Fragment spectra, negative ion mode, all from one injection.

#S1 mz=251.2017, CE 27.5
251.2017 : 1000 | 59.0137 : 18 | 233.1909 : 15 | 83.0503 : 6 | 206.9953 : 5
A weak lead: FA 16:2, C16H28O2, [M-H]-.
Peaks: 251.2017: C16H27O2- (precursor); 233.1909: C16H25O- (H2O lost); 83.0503: C5H7O-; 59.0137: C2H3O2-

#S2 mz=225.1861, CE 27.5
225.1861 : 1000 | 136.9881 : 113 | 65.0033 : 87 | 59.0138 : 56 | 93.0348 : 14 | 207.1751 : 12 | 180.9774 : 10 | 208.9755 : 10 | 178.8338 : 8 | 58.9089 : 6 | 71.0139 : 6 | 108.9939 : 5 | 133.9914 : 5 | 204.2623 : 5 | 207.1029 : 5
Best ion formula, uncertain: C14H25O2-. The call may need more than this one scan.
Peaks: 225.1861: C14H25O2- (precursor); 207.1751: C14H23O- (H2O lost); 93.0348: C6H5O-; 71.0139: C3H3O2-; 65.0033: C4HO-; 59.0138: C2H3O2-

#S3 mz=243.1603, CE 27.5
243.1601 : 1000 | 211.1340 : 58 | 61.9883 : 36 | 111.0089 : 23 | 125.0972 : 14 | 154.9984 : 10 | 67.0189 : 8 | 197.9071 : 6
Mass differences fit CH4O to 211.1340. Low-mass fragments fit 125.0972 C8H13O-, 67.0189 C4H3O-. Formula: undetermined. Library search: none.

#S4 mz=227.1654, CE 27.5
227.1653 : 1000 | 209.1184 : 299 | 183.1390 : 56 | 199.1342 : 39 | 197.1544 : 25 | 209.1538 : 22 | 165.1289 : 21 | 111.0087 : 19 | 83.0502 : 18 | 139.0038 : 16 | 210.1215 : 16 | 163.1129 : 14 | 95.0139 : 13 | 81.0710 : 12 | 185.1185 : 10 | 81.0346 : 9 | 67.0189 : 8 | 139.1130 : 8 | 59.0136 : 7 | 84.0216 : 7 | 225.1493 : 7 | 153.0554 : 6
Ion C13H23O3-, likely [M-H]- of C13H24O3; structure open.

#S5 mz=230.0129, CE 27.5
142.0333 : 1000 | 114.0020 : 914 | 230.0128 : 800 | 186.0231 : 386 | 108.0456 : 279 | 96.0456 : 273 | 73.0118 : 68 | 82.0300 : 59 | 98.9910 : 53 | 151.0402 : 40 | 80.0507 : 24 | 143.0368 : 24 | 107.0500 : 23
[M-H]- of C8H9NO5S; best candidate, uncertain: O=C(O)C1CSC2(C(=O)O)CCC(=O)N12. Class: Carboxylic acids and derivatives.
Peaks: 230.0128: C8H8NO5S- (precursor); 186.0231: C7H8NO3S- (CO2 lost); 151.0402: C8H7O3- (HNO2S lost); 142.0333: C6H8NOS- (C2O4 lost); 114.0020: C4H4NOS-; 108.0456: C6H6NO-; 98.9910: C4H3OS-; 96.0456: C5H6NO-; 82.0300: C4H4NO-; 73.0118: C3H5S-
Candidates for C8H9NO5S [M-H]-, with the chance of each: 0.54 O=C(O)C1CSC2(C(=O)O)CCC(=O)N12; 0.46 something else

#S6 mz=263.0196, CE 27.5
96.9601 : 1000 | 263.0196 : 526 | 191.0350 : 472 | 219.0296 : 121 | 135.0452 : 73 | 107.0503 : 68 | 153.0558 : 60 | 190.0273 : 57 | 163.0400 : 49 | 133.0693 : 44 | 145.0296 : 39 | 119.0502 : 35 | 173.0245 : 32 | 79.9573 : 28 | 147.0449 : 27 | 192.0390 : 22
Ion formula C12H7O7-; adduct and structure open.

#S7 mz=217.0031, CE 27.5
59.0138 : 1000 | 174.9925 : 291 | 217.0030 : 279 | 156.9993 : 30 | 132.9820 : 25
Mass differences fit C2H2O to 174.9925. Low-mass fragments fit 59.0138 C2H3O2-. Formula: undetermined. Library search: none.

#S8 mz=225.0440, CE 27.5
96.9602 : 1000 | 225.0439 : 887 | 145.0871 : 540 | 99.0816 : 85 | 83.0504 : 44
Likely inorganic or metal-containing ion.

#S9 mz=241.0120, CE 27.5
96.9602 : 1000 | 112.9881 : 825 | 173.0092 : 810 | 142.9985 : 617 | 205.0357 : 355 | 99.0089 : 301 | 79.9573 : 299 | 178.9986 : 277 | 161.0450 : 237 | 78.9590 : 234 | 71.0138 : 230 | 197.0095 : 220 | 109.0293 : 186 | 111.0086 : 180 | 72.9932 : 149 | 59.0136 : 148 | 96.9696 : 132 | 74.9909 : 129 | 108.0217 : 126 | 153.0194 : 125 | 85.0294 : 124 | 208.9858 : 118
Mass differences fit CH4O to 208.9858, HCl to 205.0357, HPO3 to 161.0450, C6H10O5 to 78.9590. Low-mass fragments fit 173.0092 C6H5O6-, 142.9985 C5H3O5-, 111.0086 C5H3O3-, 99.0089 C4H3O3-, 85.0294 C4H5O2-, 72.9932 C2HO3-, 71.0138 C3H3O2-, 59.0136 C2H3O2-. Formula: undetermined. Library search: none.

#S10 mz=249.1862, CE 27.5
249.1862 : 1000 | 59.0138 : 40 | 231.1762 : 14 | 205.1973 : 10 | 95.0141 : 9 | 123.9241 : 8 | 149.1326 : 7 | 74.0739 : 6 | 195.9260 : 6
Ion C16H25O2-, likely [M-H]- of C16H26O2; structure open.
Peaks: 249.1862: C16H25O2- (precursor); 231.1762: C16H23O- (H2O lost); 205.1973: C15H25- (CO2 lost); 95.0141: C5H3O2-; 59.0138: C2H3O2-

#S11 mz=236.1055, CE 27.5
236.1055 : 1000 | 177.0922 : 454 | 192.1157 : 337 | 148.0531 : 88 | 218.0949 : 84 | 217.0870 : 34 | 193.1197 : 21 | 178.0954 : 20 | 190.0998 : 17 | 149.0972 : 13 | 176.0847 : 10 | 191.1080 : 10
Mass differences fit H2O to 218.0949, CO2 to 192.1157. Formula: undetermined. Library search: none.

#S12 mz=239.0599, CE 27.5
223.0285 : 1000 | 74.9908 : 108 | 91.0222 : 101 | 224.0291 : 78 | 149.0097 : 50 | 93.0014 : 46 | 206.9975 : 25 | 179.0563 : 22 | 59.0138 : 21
Formula candidates: C8H15O6S- (84% of fragment height). The first would be C8H16O6S as [M-H]-. If C8H15O6S-: main product ions: 223.0285 C7H11O6S-, 149.0097 C4H5O6-, 93.0014 C2H5O2S-, 91.0222 C3H7OS-, 74.9908 C2H3OS-. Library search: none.

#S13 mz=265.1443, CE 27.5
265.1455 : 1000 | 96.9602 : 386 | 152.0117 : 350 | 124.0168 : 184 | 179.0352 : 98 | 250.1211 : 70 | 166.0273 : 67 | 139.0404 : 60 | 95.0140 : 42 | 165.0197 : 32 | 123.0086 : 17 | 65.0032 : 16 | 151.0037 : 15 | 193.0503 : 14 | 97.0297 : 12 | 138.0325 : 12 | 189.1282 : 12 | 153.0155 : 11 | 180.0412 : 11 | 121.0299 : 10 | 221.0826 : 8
Ion formula C15H21O4-; adduct and structure open.
Peaks: 265.1455: C15H21O4- (precursor); 250.1211: C14H18O4-•; 179.0352: C9H7O4- (C6H14 lost); 166.0273: C8H6O4-•; 165.0197: C8H5O4-; 152.0117: C7H4O4-•; 139.0404: C7H7O3-; 124.0168: C6H4O3-•; 95.0140: C5H3O2-; 65.0032: C4HO-

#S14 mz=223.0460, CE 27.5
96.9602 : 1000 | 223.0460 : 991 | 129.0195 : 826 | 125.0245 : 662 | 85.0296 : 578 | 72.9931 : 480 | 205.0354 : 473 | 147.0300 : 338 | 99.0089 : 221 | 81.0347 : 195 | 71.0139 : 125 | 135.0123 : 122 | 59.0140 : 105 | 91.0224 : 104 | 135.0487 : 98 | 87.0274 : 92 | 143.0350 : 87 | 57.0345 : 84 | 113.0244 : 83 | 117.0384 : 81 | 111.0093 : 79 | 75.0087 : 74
Ion C7H11O8-, likely [M-H]- of C7H12O8; structure open.
Peaks: 223.0460: C7H11O8- (precursor); 205.0354: C7H9O7- (H2O lost); 147.0300: C5H7O5- (C2H4O3 lost); 143.0350: C6H7O4- (CH4O4 lost); 129.0195: C5H5O4- (C2H6O4 lost); 125.0245: C6H5O3- (CH6O5 lost); 113.0244: C5H5O3-; 111.0093: C5H3O3-; 99.0089: C4H3O3-; 85.0296: C4H5O2-; 81.0347: C5H5O-; 75.0087: C2H3O3-; 72.9931: C2HO3-; 71.0139: C3H3O2-; 59.0140: C2H3O2-; 57.0345: C3H5O-
Candidates for C7H12O8 [M-H]-, with the chance of each: 0.13 2,3,4,5-tetrahydroxyheptanedioic acid, O=C(O)CC(O)C(O)C(O)C(O)C(=O)O; 0.12 2,3,4,6-tetrahydroxyheptanedioic acid, O=C(O)C(O)CC(O)C(O)C(O)C(=O)O (in silico); 0.05 3-(1,2-dihydroxyethyl)-2,4-dihydroxypentanedioic acid, O=C(O)C(O)C(C(O)CO)C(O)C(=O)O; 0.04 2,3,4,5-tetrahydroxy-5-(3-hydroxyoxiran-2-yl)pentanoic acid, O=C(O)C(O)C(O)C(O)C(O)C1OC1O; 0.66 something else

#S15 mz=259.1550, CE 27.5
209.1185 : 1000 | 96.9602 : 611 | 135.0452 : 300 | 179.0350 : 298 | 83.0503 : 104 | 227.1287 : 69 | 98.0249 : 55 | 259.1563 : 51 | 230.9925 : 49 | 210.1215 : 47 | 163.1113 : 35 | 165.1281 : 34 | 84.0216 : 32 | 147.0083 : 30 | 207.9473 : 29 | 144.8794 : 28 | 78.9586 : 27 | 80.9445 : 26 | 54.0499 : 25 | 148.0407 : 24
Best ion formula, uncertain: C13H23O5-.
Peaks: 259.1563: C13H23O5- (precursor); 227.1287: C12H19O4- (CH4O lost); 209.1185: C12H17O3- (CH6O2 lost); 135.0452: C8H7O2-; 83.0503: C5H7O-

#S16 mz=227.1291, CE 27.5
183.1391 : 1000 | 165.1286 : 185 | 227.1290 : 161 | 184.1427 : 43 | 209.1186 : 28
A weak lead: FA 12:2;O2, C12H20O4, [M-H]-.
Peaks: 227.1290: C12H19O4- (precursor); 183.1391: C11H19O2- (CO2 lost); 165.1286: C11H17O- (CH2O3 lost)

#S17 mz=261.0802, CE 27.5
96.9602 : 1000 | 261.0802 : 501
Ion C11H17O5S-, likely [M-H]- of C11H18O5S; structure open.
Peaks: 261.0802: C11H17O5S- (precursor); 96.9602: HO4S-

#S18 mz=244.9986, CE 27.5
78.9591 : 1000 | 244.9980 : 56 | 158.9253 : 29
Tentatively Isopentenyl pyrophosphate, C=C(C)CCOP(=O)(O)OP(=O)(O)O or a related isomer (C5H12O7P2, [M-H]-).
Peaks: 244.9980: C5H11O7P2- (precursor); 78.9591: O3P-
Candidates for C5H12O7P2 [M-H]-, with the chance of each: 0.48 Isopentenyl pyrophosphate, C=C(C)CCOP(=O)(O)OP(=O)(O)O; 0.25 DMAPP, CC(C)=CCOP(=O)(O)OP(=O)(O)O; 0.04 [(E)-pent-2-enyl] phosphono hydrogen phosphate, CCC=CCOP(=O)(O)OP(=O)(O)O; 0.23 something else

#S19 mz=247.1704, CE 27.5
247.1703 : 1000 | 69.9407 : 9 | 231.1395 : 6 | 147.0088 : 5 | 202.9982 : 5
Best ion formula, uncertain: C16H23O2-.

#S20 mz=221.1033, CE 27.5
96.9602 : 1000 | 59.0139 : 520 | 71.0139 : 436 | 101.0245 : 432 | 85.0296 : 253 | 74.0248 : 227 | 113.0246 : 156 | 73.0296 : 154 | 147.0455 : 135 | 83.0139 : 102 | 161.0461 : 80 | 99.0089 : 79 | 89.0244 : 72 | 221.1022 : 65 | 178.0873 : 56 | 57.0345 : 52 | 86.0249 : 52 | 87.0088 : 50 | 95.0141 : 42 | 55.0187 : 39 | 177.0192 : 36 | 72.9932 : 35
Ion C9H17O6-, likely [M-H]- of C9H18O6; structure open. Class: Organooxygen compounds.
Peaks: 221.1022: C9H17O6- (precursor); 161.0461: C6H9O5- (C3H8O lost); 113.0246: C5H5O3-; 101.0245: C4H5O3-; 99.0089: C4H3O3-; 95.0141: C5H3O2-; 89.0244: C3H5O3-; 87.0088: C3H3O3-; 85.0296: C4H5O2-; 83.0139: C4H3O2-; 73.0296: C3H5O2-; 71.0139: C3H3O2-; 59.0139: C2H3O2-; 57.0345: C3H5O-
Candidates for C9H18O6 [M-H]-, with the chance of each: 0.23 2-(hydroxymethyl)-6-propan-2-yloxyoxane-3,4,5-triol, CC(C)OC1OC(CO)C(O)C(O)C1O; 0.10 2-(hydroxymethyl)-6-propoxyoxane-3,4,5-triol, CCCOC1OC(CO)C(O)C(O)C1O; 0.67 something else

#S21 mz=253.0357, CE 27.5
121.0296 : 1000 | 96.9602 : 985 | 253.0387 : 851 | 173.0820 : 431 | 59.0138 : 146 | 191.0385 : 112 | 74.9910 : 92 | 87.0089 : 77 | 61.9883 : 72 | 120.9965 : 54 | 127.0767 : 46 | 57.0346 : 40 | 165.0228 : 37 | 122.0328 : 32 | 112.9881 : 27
Low-mass fragments fit 87.0089 C3H3O3-, 59.0138 C2H3O2-. Formula: undetermined. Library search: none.

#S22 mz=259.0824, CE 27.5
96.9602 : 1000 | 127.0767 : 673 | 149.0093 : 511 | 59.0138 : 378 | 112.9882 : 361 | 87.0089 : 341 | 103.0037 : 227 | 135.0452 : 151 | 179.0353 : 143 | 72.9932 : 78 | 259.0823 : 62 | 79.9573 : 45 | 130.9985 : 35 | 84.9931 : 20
Ion formula C11H15O7-; adduct and structure open.
Peaks: 259.0823: C11H15O7- (precursor); 179.0353: C9H7O4- (C2H8O3 lost); 149.0093: C4H5O6-; 135.0452: C8H7O2-; 127.0767: C7H11O2-; 112.9882: C4HO4-; 103.0037: C3H3O4-; 87.0089: C3H3O3-; 72.9932: C2HO3-; 59.0138: C2H3O2-

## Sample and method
Organism listed for the study: Syzygium hancei
Instrument: Q Exactive
Dataset: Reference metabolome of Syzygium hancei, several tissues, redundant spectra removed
